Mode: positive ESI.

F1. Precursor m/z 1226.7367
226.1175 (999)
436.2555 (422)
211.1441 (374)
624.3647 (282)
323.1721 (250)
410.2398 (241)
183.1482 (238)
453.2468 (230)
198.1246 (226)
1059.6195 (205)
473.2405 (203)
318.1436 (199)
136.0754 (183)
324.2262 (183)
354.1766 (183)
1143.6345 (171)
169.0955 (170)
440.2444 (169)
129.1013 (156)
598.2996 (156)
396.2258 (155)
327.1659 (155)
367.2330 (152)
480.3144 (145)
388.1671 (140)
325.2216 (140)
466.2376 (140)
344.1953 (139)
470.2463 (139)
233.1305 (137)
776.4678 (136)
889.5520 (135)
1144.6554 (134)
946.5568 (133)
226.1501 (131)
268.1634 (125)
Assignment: No annotation. It comes off at 5.0 min.

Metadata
Species: Homo sapiens
Instrument: maXis
Study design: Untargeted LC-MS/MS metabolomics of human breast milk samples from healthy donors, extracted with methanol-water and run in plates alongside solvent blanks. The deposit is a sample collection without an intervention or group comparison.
Clinical group: healthy
Material: breast milk
Extract: methanol-water (4:1)
Method: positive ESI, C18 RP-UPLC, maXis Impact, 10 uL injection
